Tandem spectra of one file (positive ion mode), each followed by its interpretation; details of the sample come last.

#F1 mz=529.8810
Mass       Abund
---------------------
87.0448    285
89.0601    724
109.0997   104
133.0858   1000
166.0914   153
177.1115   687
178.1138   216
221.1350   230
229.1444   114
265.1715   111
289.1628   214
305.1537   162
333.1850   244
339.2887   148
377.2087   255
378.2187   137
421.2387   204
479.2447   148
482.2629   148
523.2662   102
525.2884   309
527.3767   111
Fragments with one fitting formula: 89.0601 C4H9O2+, 87.0448 C4H7O2+. Often a marker: 89.0601 (polyethylene glycol unit); isomers are possible. Retention time: 8.2 min.

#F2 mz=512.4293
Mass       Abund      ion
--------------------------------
85.0640    157        C5H9O+
99.0437    900        C5H7O2+
101.0586   757
105.0688   514
107.0868   184
109.1006   132        C8H13+
113.0599   607        C6H9O2+
119.0853   170        C9H11+
121.1032   168
125.0589   218        C7H9O2+
129.0577   161
133.1011   1000
134.1055   150
147.1158   727        C11H15+
151.1115   357        C10H15O+
157.1005   354        C12H13+
165.1287   339
175.1113   795        C12H15O+
193.1219   893        C12H17O2+
211.1321   584        C12H19O3+
233.1125   177
509.3760   175
Likely formula C30H54O5 ([M+NH4]+, ion C30H58NO5+). Retention time: 8.7 min.

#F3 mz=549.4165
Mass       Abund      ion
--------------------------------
89.0601    570
102.0670   99
117.0915   128        C6H13O2+
131.0699   99         C6H11O3+
133.0859   1000
134.0896   107
144.0765   87
177.1118   498
178.1153   99
189.1111   120        C9H17O4+
221.1374   166
227.1286   136        C12H19O4+
283.1761   187
289.1626   87
331.1779   85
333.1875   136
377.2156   216
421.2424   205
463.2515   76
485.3413   129
525.2853   145
529.3717   88
Ion formula probably C33H57O6+. This scan alone may not settle the call. Retention time: 8.2 min.

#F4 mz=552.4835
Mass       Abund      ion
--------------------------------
89.0588    1000
89.0822    145
90.0628    125
97.0990    112
107.0583   120
113.1327   137        C8H17+
127.1482   80         C9H19+
133.0855   933
134.0889   94
141.1629   120        C10H21+
151.0959   104        C6H15O4+
177.1115   506
177.1575   84
183.0988   100
195.1211   220
239.1470   184
283.1718   521
341.3413   165
447.3988   167
535.4569   322        C30H63O7+ loss of NH3
549.4092   114
550.6286   531
Likely formula C30H62O7 ([M+NH4]+, ion C30H66NO7+). This scan alone may not settle the call. Retention time: 8.5 min.
Structure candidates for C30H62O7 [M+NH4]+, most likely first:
- 0.35 CCCCCCCCCCCCCCCCCCOCCOCCOCCOCCOCCOCCO
- 0.65 not listed

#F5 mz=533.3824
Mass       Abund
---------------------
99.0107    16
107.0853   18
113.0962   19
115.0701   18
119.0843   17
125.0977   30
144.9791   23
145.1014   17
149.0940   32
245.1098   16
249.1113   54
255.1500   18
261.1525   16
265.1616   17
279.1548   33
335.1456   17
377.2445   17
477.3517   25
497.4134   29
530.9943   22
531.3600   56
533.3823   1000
Ion formula probably C30H54NaO6+. Another ion of the same compound would help confirm this. Retention time: 8.4 min.

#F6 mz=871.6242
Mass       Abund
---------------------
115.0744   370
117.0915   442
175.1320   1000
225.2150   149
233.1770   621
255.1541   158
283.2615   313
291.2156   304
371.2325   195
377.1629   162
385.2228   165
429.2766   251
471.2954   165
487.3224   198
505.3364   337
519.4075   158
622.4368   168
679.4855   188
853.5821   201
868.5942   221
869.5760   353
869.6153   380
Fragments with one fitting formula: 117.0915 C6H13O2+. Retention time: 8.9 min.

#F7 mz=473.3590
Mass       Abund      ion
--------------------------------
96.9133    58
105.0689   62
106.0756   69
107.0830   69
109.1037   67
111.0636   58
111.0776   58         C5H12NaO+
151.1038   58
171.0216   87
182.1622   62
191.1040   605        C10H16NaO2+
192.1056   89
193.1246   60
195.9773   58
197.1331   69         C15H17+
253.0412   110
255.0699   71
277.2817   60
309.1093   80
393.3556   78
469.3599   60
473.3598   1000       precursor
Ion formula probably C28H50NaO4+. Retention time: 8.7 min.

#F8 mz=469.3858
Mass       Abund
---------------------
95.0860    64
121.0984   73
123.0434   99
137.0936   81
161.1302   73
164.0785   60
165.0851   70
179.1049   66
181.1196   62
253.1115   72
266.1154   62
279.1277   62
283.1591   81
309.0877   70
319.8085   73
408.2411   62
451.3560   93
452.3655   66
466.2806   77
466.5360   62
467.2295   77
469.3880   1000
Ion formula probably C26H54NaO5+. Another ion of the same compound would help confirm this. Retention time: 8.5 min.

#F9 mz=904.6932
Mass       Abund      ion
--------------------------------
85.0995    84
89.0602    669        C4H9O2+
117.0908   258        C6H13O2+
133.0856   1000
175.0956   115        C8H15O4+
177.1119   741
183.2089   93
219.1208   88
221.1383   334
253.2878   177        C18H37+
265.1650   95         C12H25O6+
283.1725   101
297.3167   108        C20H41O+
309.1903   169        C14H29O7+
320.2580   410        C20H34NO2+
321.2615   136
327.1926   84
341.3402   211        C22H45O2+
385.3667   197        C24H49O3+
887.6671   248        C46H95O15+ loss of NH3
888.6705   152
904.6910   903        precursor
Ion formula probably C46H98NO15+. Retention time: 8.3 min.

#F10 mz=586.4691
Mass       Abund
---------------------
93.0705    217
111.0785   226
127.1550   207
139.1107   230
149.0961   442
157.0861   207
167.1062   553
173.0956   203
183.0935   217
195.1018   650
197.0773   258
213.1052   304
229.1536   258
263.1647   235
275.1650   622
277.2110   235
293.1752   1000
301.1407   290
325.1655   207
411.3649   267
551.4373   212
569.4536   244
Fragments with one fitting formula: 93.0705 C7H9+. Retention time: 8.6 min.

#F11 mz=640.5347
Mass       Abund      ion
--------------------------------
85.1003    76         C6H13+
89.0595    440
111.1170   127        C8H15+
117.0908   137        C6H13O2+
133.0854   1000
134.0902   84
177.1113   573
221.1381   131
239.1507   98
253.2890   83         C18H37+
283.1747   99         C12H27O7+
297.3146   87         C20H41O+
311.2925   76
327.2022   82         C14H31O8+
341.3394   207        C22H45O2+
342.3431   82
371.2267   267        C16H35O9+
372.2284   100
385.3681   153
623.5079   328        C34H71O9+ loss of NH3
624.5121   115
640.5333   183        precursor
[M+NH4]+ of C34H70O9; a weak lead is CCCCCCCCCCCCCCCCCCOCCOCCOCCOCCOCCOCCOCCOCCO or something close to it. Retention time: 8.4 min.
Structure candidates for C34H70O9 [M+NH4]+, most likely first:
- 0.51 CCCCCCCCCCCCCCCCCCOCCOCCOCCOCCOCCOCCOCCOCCO
- 0.49 not listed

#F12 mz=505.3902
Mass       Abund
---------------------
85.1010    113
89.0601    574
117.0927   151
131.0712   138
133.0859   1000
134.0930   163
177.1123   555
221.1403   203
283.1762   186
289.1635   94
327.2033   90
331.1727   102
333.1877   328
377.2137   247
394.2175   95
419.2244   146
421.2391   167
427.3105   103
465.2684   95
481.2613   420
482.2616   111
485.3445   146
Fragments with one fitting formula: 131.0712 C6H11O3+, 89.0601 C4H9O2+, 85.1010 C6H13+. Often a marker: 89.0601 (polyethylene glycol unit); isomers are possible. Retention time: 8.2 min.

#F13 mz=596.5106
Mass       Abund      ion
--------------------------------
85.1017    57         C6H13+
89.0599    403
113.1322   71         C8H17+
117.0904   81         C6H13O2+
133.0861   1000
134.0899   82
177.1123   454
183.2117   67         C13H27+
195.1213   78
221.1394   144
239.1467   97
253.2870   59
283.1758   108        C12H27O7+
327.2012   329        C14H31O8+
328.2041   71
341.3416   93
385.3663   86
535.4558   54         C30H63O7+ loss of C2H7NO
579.4832   314        C32H67O8+ loss of NH3
580.4845   117
581.4897   80
596.5129   54         precursor
[M+NH4]+ of C32H66O8; a weak lead is CCCCCCCCCCCCCCCCCCOCCOCCOCCOCCOCCOCCOCCO or something close to it. Class: Organooxygen compounds. Retention time: 8.4 min.
Structure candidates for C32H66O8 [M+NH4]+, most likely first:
- 0.51 CCCCCCCCCCCCCCCCCCOCCOCCOCCOCCOCCOCCOCCO
- 0.49 not listed

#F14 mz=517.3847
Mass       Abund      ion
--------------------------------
89.0589    39
95.0529    23
97.0622    24
113.0598   24
119.0839   46
127.0739   22
133.0787   27
171.1498   25
177.1121   23
191.1077   27
197.0854   22
213.1500   23
217.1193   27
221.1445   24
233.1135   1000       C12H18NaO3+
234.1174   179
235.1295   325        C12H20NaO3+
251.1296   44
261.1461   36
353.1527   27
515.3614   48
517.3847   182        precursor
Likely formula C30H54O5 ([M+Na]+, ion C30H54NaO5+). Retention time: 8.7 min.

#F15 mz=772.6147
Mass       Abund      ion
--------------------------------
89.0589    250        C4H9O2+
97.1017    98         C7H13+
117.0908   162        C6H13O2+
133.0857   1000
177.1106   269
183.2098   93         C13H27+
184.0732   108        C9H12O4+•
221.1388   141
227.1308   113        C15H17NO+•
253.2886   136        C18H37+
283.2671   109
284.2910   72
297.3123   84
311.2950   85         C20H39O2+
341.3396   131        C22H45O2+
385.3661   79         C24H49O3+
415.2589   91
425.3379   80
503.3078   68         C22H47O12+
755.5856   97         C40H83O12+ loss of NH3
756.5936   146
772.6128   266        precursor
Likely formula C40H82O12 ([M+NH4]+, ion C40H86NO12+). Retention time: 8.4 min.
Structure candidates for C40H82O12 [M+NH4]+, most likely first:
- 0.39 CCCCCCCCCCCCCCCCCCOCCOCCOCCOCCOCCOCCOCCOCCOCCOCCOCCO
- 0.05 CCCCCCCCCCCCCCCCOCCOC(CC)COCCOCCOCCOCCOCCOCCOCCOCCOCCO
- 0.56 not listed

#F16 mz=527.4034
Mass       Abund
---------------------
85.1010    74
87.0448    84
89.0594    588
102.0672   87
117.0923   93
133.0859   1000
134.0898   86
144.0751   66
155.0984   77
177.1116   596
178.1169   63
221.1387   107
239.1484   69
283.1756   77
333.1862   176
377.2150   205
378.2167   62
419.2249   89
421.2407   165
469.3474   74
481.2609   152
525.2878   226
Fragments with one fitting formula: 89.0594 C4H9O2+, 87.0448 C4H7O2+, 85.1010 C6H13+. Often a marker: 89.0594 (polyethylene glycol unit); isomers are possible. Retention time: 8.2 min.

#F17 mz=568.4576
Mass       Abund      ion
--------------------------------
105.0704   182        C8H9+
111.0807   162        C7H11O+
125.0968   348        C8H13O+
133.0636   162
133.1008   335
139.0763   152        C8H11O2+
151.1124   368        C10H15O+
153.0907   501        C9H13O2+
165.0903   160        C10H13O2+
167.1066   838        C10H15O2+
168.1096   160
183.1015   180        C10H15O3+
195.1012   1000       C11H15O3+
196.1049   173
213.1174   237
259.1710   240        C17H23O2+
260.1728   169
277.1795   245        C17H25O3+
295.1932   199        C20H25NO+•
315.1553   211
317.1734   178
411.3611   217
Likely formula C33H58O6 ([M+NH4]+, ion C33H62NO6+). Retention time: 8.6 min.

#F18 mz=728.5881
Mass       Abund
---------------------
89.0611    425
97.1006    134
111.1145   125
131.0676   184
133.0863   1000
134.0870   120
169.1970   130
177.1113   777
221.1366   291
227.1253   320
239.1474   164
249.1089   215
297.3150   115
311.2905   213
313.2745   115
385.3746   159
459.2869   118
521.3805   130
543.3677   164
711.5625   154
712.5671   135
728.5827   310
[M+NH4]+ of C38H78O11; a weak lead is CCCCCCCCCCCCCCCCCCOCCOCCOCCOCCOCCOCCOCCOCCOCCOCCO or something close to it. Retention time: 8.4 min.

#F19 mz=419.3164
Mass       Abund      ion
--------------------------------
85.1033    87
109.1006   67         C8H13+
131.0851   52         C10H11+
149.0230   1000       C8H5O3+
149.0876   58
150.0258   201
157.0238   74
167.0304   113
181.0863   78         C10H13O3+
195.0225   67
201.1662   89
205.1571   71
217.1552   117
222.1621   67
225.0686   69
262.0703   65
265.1127   76
303.1300   65
323.2343   71
345.1572   67
373.1900   67
417.2423   63
Likely formula C26H42O4 ([M+H]+, ion C26H43O4+). Class: Benzene and substituted derivatives. Retention time: 8.6 min.

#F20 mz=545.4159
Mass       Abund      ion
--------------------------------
151.0738   23
177.0886   21
221.1507   24
261.1454   1000       C14H22NaO3+
262.1493   134
263.1540   38
289.1798   41         C18H25O3+
291.1910   21
389.3043   28
390.3156   22
479.3671   73
545.4158   280        precursor
Ion formula probably C32H58NaO5+. Retention time: 8.8 min.

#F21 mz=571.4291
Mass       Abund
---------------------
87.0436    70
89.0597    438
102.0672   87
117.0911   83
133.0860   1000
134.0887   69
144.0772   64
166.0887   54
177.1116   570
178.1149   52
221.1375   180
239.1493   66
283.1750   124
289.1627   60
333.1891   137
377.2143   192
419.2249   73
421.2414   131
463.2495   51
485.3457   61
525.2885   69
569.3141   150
Fragments with one fitting formula: 89.0597 C4H9O2+, 87.0436 C4H7O2+. Often a marker: 89.0597 (polyethylene glycol unit); isomers are possible. Retention time: 8.2 min.

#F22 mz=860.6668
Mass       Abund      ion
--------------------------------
87.0444    78         C4H7O2+
89.0598    295        C4H9O2+
117.0907   130        C6H13O2+
131.0697   79         C6H11O3+
133.0858   1000
175.0974   80         C8H15O4+
177.1115   630
178.1170   67
183.2098   66         C13H27+
221.1380   241
253.2865   114
265.1638   67         C12H25O6+
283.1758   66         C12H27O7+
309.1886   66
320.2569   170        C20H34NO2+
341.3394   225        C22H45O2+
353.2149   71
385.3694   144        C24H49O3+
591.3547   68
843.6389   266        C44H91O14+ loss of NH3
844.6407   125
860.6650   797        precursor
Likely formula C44H90O14 ([M+NH4]+, ion C44H94NO14+). Retention time: 8.3 min.
Structure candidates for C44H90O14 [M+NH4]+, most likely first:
- 0.33 CCCCCCCCCCCCCCCCCCOCCOCCOCCOCCOCCOCCOCCOCCOCCOCCOCCOCCOCCO
- 0.67 not listed

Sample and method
Organism: Homo sapiens
Acquired on: maXis
Time: lab visit
Side: Right
Material: face skin swab
Extract: methanol 100%
Treatment: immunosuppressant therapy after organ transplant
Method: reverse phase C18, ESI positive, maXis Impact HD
Clinical group: transplant recipients, chronic illness
Project: ImmunosuppressantStudy Skin mzXML PUBLIC
MassIVE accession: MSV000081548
